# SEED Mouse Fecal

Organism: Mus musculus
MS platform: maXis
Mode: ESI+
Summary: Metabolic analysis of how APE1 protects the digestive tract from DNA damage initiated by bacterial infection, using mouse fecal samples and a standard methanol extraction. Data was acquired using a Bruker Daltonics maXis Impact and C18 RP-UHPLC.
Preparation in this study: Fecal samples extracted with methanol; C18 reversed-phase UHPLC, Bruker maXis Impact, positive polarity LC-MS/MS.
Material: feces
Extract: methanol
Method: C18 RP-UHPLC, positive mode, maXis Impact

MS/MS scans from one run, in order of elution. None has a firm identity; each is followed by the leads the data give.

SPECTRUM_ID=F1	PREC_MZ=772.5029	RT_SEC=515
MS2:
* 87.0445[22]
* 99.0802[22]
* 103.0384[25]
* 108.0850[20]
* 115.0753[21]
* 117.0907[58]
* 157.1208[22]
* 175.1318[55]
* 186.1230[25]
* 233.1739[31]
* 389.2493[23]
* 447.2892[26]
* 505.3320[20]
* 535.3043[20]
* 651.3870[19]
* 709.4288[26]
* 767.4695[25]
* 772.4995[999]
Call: Low-mass fragments fit 103.0384 C4H7O3+, 87.0445 C4H7O2+.

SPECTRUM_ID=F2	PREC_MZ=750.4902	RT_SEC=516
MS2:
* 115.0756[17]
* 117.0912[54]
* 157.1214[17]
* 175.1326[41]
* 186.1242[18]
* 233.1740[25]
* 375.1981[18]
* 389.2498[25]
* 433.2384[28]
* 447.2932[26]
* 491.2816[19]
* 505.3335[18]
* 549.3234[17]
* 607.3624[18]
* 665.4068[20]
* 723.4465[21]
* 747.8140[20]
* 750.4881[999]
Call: No confident match or formula.

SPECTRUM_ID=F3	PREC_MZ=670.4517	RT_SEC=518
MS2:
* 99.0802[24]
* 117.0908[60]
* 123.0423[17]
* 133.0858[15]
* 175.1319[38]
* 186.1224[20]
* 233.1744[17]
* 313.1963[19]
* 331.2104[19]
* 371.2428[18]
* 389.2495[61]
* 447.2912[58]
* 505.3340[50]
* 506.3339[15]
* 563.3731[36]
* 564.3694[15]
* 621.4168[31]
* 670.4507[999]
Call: Unknown.

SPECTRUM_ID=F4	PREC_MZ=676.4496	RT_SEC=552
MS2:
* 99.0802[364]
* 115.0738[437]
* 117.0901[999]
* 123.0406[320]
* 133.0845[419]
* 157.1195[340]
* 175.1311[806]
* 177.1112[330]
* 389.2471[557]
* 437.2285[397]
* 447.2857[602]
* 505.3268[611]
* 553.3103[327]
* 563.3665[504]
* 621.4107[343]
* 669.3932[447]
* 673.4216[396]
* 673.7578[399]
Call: Unknown.

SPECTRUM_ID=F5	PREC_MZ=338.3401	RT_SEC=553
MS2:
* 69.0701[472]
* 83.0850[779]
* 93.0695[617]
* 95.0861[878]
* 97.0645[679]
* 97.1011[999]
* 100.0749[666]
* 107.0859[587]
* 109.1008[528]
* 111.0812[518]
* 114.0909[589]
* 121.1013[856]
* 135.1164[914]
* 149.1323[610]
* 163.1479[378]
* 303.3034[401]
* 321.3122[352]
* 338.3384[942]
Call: Losses from the precursor: NH3 to 321.3122, H2O + NH3 to 303.3034. Low-mass fragments fit 121.1013 C9H13+, 107.0859 C8H11+, 97.1011 C7H13+, 95.0861 C7H11+, 83.0850 C6H11+, 69.0701 C5H9+.

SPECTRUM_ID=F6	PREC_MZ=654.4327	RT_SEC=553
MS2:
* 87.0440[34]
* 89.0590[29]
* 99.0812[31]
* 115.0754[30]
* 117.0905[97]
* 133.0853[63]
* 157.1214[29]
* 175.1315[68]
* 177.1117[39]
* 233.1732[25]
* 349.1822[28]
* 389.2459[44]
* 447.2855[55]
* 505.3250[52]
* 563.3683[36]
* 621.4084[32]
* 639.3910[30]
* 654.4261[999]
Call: Losses from the precursor: C3H9NO2 to 563.3683. Low-mass fragments fit 89.0590 C4H9O2+, 87.0440 C4H7O2+. Commonly read as 89.0590 (polyethylene glycol unit), though other structures fit.

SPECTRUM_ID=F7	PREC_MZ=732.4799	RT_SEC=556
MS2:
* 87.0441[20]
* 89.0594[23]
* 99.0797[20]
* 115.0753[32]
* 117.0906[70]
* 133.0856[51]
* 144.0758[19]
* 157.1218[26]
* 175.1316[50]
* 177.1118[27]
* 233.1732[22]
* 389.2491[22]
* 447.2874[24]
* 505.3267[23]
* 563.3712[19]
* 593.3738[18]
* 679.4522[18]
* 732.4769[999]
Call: Low-mass fragments fit 89.0594 C4H9O2+, 87.0441 C4H7O2+. Commonly read as 89.0594 (polyethylene glycol unit), though other structures fit.

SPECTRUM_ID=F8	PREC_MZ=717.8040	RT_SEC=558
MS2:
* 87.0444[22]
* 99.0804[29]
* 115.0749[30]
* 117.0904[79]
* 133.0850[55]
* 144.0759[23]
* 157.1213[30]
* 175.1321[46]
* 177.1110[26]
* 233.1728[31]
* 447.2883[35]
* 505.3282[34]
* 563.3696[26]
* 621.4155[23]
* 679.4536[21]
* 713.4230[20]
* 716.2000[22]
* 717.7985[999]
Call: Low-mass fragments fit 87.0444 C4H7O2+.

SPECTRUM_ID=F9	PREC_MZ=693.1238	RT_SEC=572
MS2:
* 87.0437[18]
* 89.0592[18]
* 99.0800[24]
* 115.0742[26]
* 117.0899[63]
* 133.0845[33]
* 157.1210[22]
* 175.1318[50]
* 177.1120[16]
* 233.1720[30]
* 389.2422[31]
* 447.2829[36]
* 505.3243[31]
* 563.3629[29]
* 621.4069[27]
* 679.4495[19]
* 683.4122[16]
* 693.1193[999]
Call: Low-mass fragments fit 89.0592 C4H9O2+, 87.0437 C4H7O2+. Commonly read as 89.0592 (polyethylene glycol unit), though other structures fit.

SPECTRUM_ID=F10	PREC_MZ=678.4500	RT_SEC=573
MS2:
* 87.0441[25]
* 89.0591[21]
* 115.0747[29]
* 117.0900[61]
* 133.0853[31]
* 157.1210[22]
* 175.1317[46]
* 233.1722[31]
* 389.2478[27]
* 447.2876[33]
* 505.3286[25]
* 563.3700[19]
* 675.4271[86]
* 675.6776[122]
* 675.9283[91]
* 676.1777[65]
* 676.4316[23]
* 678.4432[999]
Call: Low-mass fragments fit 89.0591 C4H9O2+, 87.0441 C4H7O2+. Commonly read as 89.0591 (polyethylene glycol unit), though other structures fit.

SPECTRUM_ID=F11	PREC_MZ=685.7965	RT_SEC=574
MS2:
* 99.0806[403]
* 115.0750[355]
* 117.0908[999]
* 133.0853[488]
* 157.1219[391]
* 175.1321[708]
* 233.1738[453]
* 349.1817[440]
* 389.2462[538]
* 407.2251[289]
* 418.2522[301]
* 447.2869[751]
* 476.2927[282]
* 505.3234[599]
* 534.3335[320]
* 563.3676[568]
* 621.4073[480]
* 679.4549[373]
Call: No annotation.

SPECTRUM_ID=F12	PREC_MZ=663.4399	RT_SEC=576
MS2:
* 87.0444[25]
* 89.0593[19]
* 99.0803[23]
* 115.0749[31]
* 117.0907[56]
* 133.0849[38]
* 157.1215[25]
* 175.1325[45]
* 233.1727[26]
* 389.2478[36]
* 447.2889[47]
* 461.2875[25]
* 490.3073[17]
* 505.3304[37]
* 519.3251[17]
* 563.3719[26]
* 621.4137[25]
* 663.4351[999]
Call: Low-mass fragments fit 89.0593 C4H9O2+, 87.0444 C4H7O2+. Commonly read as 89.0593 (polyethylene glycol unit), though other structures fit.

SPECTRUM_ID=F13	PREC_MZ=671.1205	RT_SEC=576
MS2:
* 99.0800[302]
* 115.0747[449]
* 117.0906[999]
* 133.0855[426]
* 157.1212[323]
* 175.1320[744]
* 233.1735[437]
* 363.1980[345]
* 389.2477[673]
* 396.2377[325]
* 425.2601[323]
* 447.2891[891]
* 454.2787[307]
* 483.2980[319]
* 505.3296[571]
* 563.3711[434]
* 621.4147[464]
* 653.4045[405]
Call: No confident match or formula.

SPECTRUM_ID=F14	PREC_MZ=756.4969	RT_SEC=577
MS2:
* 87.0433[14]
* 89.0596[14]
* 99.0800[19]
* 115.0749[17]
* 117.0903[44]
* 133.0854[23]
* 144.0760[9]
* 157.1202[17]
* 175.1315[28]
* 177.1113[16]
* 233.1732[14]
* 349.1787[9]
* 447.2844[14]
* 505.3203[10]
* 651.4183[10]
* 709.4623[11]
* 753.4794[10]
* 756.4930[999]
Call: Low-mass fragments fit 89.0596 C4H9O2+, 87.0433 C4H7O2+. Commonly read as 89.0596 (polyethylene glycol unit), though other structures fit.

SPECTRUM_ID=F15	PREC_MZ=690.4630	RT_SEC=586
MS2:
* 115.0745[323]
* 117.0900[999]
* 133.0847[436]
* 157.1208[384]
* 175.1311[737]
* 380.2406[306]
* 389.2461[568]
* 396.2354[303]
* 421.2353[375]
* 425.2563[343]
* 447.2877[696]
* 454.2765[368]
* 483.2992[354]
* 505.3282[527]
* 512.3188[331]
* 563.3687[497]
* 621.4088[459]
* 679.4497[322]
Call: No confident match or formula.

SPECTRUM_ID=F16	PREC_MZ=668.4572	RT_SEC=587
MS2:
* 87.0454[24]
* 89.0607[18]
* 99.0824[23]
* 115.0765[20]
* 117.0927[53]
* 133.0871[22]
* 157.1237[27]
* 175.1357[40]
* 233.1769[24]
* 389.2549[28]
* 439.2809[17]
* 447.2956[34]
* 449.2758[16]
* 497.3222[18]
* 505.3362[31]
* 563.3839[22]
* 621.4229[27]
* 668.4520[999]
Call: Low-mass fragments fit 157.1237 C9H17O2+, 133.0871 C6H13O3+, 117.0927 C6H13O2+, 115.0765 C6H11O2+, 89.0607 C4H9O2+, 87.0454 C4H7O2+. Commonly read as 133.0871 (polyethylene glycol unit), 89.0607 (polyethylene glycol unit), though other structures fit. Ranked ion formulas (unconfirmed): C33H66NO12+, score 0.10.

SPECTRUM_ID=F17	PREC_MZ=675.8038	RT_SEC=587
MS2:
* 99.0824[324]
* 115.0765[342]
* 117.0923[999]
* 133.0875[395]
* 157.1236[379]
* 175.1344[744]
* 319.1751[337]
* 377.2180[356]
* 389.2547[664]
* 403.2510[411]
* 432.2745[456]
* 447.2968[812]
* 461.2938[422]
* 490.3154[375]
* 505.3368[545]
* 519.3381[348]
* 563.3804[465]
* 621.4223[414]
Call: Low-mass fragments fit 157.1236 C9H17O2+, 117.0923 C6H13O2+, 115.0765 C6H11O2+.

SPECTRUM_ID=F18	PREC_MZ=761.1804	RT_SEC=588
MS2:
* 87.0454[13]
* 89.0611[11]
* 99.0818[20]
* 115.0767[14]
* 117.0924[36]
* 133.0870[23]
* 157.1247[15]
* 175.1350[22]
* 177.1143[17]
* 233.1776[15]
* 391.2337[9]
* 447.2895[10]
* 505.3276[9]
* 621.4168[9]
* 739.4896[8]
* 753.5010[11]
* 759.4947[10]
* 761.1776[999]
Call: Low-mass fragments fit 133.0870 C6H13O3+, 117.0924 C6H13O2+, 115.0767 C6H11O2+, 99.0818 C6H11O+, 89.0611 C4H9O2+, 87.0454 C4H7O2+. Commonly read as 133.0870 (polyethylene glycol unit), 89.0611 (polyethylene glycol unit), though other structures fit.

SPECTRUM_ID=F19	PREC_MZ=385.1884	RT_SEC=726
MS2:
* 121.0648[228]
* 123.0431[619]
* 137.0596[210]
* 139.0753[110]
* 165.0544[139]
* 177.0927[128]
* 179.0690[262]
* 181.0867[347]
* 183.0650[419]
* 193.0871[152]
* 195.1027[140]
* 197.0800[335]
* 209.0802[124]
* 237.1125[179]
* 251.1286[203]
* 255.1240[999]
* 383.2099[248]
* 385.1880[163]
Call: Reads as calcium adduct ion (CaC17H33N2O3S+). (p = 0.59)

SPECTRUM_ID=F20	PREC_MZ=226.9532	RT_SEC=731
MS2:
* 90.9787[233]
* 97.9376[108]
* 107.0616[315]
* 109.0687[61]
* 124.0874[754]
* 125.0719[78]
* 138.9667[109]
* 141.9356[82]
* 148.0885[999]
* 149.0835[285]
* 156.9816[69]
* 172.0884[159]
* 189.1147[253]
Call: Reads as salt cluster ion (C3H3O6Na4+). A better scan would help confirm this. (p = 0.94)

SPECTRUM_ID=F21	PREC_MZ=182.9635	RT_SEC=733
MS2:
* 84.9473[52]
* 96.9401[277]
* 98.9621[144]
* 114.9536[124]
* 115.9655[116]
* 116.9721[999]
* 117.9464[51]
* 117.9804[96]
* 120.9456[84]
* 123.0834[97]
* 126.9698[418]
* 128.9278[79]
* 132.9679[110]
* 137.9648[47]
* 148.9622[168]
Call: Likely inorganic or metal-containing ion. (p = 0.80)

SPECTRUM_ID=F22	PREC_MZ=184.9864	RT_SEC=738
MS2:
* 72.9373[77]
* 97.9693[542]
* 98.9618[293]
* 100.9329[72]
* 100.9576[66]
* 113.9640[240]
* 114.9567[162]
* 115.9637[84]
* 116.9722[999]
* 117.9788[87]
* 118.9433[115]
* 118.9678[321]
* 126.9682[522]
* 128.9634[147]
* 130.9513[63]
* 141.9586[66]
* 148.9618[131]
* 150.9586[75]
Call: Likely inorganic or metal-containing ion. (p = 0.80)

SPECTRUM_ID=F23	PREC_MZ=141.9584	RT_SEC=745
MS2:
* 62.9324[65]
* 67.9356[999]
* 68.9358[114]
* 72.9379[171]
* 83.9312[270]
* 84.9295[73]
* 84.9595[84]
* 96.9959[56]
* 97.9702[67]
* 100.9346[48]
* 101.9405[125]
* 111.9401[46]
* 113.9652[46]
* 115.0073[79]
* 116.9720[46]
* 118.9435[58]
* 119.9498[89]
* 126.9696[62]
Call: Likely inorganic or metal-containing ion. (p = 0.80)

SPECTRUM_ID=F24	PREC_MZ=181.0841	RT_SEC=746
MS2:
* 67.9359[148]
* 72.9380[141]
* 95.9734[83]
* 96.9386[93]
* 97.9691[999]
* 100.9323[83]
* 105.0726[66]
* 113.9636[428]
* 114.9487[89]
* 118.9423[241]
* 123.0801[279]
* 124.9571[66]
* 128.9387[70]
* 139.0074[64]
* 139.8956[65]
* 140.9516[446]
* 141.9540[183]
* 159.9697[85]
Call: Likely inorganic or metal-containing ion. (p = 0.80)
